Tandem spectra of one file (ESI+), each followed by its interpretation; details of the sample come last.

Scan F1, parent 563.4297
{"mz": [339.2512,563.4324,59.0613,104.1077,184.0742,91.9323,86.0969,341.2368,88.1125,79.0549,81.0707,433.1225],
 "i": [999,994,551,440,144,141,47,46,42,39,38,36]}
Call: Small ions: 104.1077 C5H14NO+, 59.0613 C2H7N2+. No formula scored well. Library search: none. RT 6.6 min.

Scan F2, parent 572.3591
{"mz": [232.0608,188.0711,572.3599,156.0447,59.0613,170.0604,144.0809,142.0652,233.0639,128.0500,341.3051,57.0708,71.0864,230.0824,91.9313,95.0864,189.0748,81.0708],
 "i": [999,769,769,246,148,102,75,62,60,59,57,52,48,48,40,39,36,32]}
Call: Small ions: 128.0500 C9H6N+, 59.0613 C2H7N2+, 57.0708 C4H9+. No formula scored well. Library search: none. RT 6.5 min.

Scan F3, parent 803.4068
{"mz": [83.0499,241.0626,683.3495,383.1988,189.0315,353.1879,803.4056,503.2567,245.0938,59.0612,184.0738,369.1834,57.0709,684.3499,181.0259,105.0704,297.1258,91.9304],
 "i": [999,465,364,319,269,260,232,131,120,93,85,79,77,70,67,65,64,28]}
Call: Small ions: 105.0704 C8H9+, 59.0612 C2H7N2+, 57.0709 C4H9+. No formula scored well. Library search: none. RT 6.6 min.

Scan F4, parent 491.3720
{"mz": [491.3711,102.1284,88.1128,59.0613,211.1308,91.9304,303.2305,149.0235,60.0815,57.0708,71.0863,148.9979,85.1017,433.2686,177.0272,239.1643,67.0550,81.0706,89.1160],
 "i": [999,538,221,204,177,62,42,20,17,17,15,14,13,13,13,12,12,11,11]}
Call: Small ions: 102.1284 C6H16N+, 88.1128 C5H14N+, 59.0613 C2H7N2+. No formula scored well. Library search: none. RT 6.5 min.

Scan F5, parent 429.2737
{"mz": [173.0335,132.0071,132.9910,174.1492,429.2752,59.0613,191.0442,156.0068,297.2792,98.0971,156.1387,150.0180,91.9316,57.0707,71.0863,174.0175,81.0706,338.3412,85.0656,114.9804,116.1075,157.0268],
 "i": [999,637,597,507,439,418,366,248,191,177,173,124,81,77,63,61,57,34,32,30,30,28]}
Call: Small ions: 98.0971 C6H12N+, 81.0706 C6H9+, 71.0863 C5H11+, 59.0613 C2H7N2+, 57.0707 C4H9+. No formula scored well. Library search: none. RT 6.5 min.

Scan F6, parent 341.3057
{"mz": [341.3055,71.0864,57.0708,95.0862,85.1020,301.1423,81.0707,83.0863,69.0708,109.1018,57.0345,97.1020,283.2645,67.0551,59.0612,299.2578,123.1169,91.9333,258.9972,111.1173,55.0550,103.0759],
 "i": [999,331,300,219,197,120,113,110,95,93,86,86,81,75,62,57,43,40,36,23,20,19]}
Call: Likely the lipid MG 18:0 (C21H42O4, [M+H-H2O]+). Confidence 0.90. RT 6.6 min.
Peaks:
55.0550: C4H7+
57.0345: C3H5O+
57.0708: C4H9+
67.0551: C5H7+
69.0708: C5H9+
71.0864: C5H11+
81.0707: C6H9+
83.0863: C6H11+
85.1020: C6H13+
95.0862: C7H11+
97.1020: C7H13+
103.0759: C5H11O2+
109.1018: C8H13+
111.1173: C8H15+
123.1169: C9H15+
283.2645: C18H35O2+ (C3H6O lost)
299.2578: C18H35O3+ (C3H6 lost)
341.3055: C21H41O3+ precursor

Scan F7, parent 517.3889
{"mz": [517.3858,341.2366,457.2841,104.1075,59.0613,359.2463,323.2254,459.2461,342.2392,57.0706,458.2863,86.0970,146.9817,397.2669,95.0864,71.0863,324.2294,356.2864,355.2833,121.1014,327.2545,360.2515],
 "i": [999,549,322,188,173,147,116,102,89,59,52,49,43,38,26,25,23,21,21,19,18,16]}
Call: Small ions: 104.1075 C5H14NO+, 86.0970 C5H12N+, 59.0613 C2H7N2+, 57.0706 C4H9+. No formula scored well. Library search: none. RT 6.6 min.

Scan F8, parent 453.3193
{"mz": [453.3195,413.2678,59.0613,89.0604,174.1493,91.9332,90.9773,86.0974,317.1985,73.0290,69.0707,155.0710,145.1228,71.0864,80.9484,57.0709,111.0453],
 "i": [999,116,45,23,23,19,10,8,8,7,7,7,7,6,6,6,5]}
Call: Best ion formula, uncertain: C24H46NaO6+. This scan alone may not settle the call. RT 6.6 min.

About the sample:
Source: Homo sapiens
Mass spectrometer: Q-Exactive
Study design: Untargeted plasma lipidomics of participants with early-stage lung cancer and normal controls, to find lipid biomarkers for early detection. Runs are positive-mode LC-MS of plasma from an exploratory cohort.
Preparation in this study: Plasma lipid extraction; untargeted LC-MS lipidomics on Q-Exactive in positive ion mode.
Method: positive mode LC-MS, Q-Exactive
Material: plasma
Clinical group: normal control
Title: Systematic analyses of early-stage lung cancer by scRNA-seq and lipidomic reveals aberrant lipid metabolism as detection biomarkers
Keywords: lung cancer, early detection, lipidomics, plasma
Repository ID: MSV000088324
